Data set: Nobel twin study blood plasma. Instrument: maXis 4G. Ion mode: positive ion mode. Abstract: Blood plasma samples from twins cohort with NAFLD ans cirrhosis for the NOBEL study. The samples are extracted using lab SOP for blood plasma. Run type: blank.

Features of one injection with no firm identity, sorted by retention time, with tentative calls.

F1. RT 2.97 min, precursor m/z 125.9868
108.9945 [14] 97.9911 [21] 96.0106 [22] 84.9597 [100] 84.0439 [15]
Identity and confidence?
Reads as inorganic or metal-containing ion. This scan alone may not settle the call. Estimated probability 0.64.

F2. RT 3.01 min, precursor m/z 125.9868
109.0637 [10] 102.9719 [7] 102.9540 [9] 97.0304 [10] 85.0653 [8] 84.9601 [100] [CH3Cl2+ (loss of C2H3N)] 83.0490 [7]
Annotation?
Best ion formula, uncertain: C3H6Cl2N+. This scan alone may not settle the call. Estimated probability 0.82.

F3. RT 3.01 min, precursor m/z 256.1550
239.1676 [9] 237.1892 [11] 237.1471 [13] 233.9447 [8] 215.0136 [11] 203.1530 [14] 202.9982 [6] 198.9856 [17] 197.1323 [11] 196.1341 [100] [C11H18NO2+ (loss of C2H4O2)] 196.1060 [11] 195.9673 [10] 179.1079 [9] [C11H15O2+ (loss of C2H7NO2)] 175.9332 [8] 158.0513 [18] 156.9773 [9] 155.1271 [20] 154.1208 [60] 154.0860 [9] [C8H12NO2+] 144.9831 [7] 141.0963 [16] 137.0964 [59] [C9H13O+] 130.0838 [10] 126.1278 [16] [C8H16N+] 121.1017 [10] [C9H13+] 117.0905 [14] [C6H13O2+] 109.1047 [10] 102.9709 [11]
Which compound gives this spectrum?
Best ion formula, uncertain: C13H22NO4+. Estimated probability 0.80.

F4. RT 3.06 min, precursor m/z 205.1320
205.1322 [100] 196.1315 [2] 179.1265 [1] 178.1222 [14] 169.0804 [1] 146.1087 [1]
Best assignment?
Ion formula C10H18N2NaO+; adduct and structure open. This scan alone may not settle the call.

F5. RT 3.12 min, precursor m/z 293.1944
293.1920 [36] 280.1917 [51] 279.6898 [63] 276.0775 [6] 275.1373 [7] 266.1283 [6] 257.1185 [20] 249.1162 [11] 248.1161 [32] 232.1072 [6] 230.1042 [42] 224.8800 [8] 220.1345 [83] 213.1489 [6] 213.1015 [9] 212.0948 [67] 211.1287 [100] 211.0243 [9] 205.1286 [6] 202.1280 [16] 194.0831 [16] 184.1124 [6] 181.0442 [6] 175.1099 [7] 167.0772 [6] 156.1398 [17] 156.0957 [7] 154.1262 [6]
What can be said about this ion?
Fragments with one fitting formula: 156.1398 C9H18NO+. No confident formula. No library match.

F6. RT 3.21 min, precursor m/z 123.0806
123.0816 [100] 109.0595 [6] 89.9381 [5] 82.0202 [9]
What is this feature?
Likely formula C8H10O ([M+H]+, ion C8H11O+).

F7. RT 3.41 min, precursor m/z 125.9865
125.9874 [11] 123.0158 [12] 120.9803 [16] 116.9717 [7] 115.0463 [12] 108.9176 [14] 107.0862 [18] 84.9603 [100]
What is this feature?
Reads as inorganic or metal-containing ion. Estimated probability 0.65.

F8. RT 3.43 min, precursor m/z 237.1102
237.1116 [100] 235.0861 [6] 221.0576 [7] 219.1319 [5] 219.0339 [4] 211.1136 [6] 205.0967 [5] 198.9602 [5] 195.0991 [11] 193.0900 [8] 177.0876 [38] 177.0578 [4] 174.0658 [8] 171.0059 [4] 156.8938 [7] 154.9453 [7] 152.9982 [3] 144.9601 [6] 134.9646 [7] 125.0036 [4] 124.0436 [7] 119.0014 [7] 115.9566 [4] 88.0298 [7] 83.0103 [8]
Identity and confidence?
Best ion formula, uncertain: C11H18NaO4+. This scan alone may not settle the call.

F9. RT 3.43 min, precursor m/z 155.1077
155.1074 [100] [C9H15O2+ precursor] 146.1063 [3] 144.0634 [10] 137.0962 [38] [C9H13O+ (loss of H2O)] 133.9803 [6] 131.9751 [8] 131.9560 [4] 123.0464 [5] 115.0267 [6] 113.9621 [9] 113.0236 [7] 111.0790 [5] 110.0955 [8] 109.1018 [46] [C8H13+ (loss of CH2O2)] 97.0652 [7] [C6H9O+ (loss of C3H6O)] 95.0855 [37] [C7H11+ (loss of C2H4O2)]
Annotation?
Likely formula C9H14O2 ([M+H]+, ion C9H15O2+). This scan alone may not settle the call. Estimated probability 0.85.
Possible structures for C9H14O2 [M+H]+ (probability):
  2-nonen-4-olide, CCCCCC1C=CC(=O)O1, p=23%
  Levodione, CC1CC(=O)CC(C)(C)C1=O, p=3%
  not listed, p=74%

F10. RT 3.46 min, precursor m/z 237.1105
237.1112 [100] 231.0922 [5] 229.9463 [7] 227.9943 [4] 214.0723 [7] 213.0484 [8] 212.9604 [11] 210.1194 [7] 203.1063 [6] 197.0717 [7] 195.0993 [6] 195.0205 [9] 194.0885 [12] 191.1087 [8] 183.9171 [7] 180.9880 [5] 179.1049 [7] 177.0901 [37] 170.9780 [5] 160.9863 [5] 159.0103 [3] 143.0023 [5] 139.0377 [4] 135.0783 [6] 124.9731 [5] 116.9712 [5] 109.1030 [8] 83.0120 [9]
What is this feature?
Best ion formula, uncertain: C11H18NaO4+. This scan alone may not settle the call.

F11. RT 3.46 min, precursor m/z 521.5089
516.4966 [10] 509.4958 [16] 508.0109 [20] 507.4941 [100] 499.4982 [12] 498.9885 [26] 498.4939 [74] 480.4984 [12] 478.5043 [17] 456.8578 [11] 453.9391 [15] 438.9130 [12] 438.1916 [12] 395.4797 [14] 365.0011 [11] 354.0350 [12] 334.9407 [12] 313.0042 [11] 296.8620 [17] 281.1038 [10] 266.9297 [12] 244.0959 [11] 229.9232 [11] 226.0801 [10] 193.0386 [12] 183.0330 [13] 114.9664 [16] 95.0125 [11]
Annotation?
Precursor loses HNCO to 478.5043. Fragments with one fitting formula: 95.0125 C5H3O2+. No confident formula. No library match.

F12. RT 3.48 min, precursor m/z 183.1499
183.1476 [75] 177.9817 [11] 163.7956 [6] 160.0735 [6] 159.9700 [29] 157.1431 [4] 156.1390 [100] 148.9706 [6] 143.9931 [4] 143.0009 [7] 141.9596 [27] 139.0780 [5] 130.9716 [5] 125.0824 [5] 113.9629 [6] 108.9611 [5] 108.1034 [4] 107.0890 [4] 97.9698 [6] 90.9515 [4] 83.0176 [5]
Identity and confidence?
Precursor loses HCN to 156.1390. Fragments with one fitting formula: 156.1390 C9H18NO+. No confident formula. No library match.

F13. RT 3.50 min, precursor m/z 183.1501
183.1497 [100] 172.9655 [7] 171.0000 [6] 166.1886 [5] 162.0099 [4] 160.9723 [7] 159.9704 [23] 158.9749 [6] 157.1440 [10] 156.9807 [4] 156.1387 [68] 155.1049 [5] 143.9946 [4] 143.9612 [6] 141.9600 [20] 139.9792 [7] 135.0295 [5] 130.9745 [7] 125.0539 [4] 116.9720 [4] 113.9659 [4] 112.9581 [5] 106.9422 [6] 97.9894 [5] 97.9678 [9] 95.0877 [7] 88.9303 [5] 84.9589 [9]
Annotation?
Ion formula C10H19N2O+; adduct and structure open. This scan alone may not settle the call.

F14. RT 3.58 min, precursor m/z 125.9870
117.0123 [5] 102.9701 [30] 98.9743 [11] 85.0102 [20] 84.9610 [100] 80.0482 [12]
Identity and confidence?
Probably not a sample metabolite as such: calcium adduct ion, CaC3H4NO2+. Estimated probability 0.65.

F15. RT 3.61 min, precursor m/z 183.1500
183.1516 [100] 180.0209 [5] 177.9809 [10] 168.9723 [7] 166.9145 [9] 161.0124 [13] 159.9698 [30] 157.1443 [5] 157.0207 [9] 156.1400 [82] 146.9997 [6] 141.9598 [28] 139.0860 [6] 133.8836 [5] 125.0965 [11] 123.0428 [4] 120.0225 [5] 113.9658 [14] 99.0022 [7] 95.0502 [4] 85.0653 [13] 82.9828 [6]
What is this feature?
Precursor loses HCN to 156.1400. Fragments with one fitting formula: 95.0502 C6H7O+, 85.0653 C5H9O+. No confident formula. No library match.
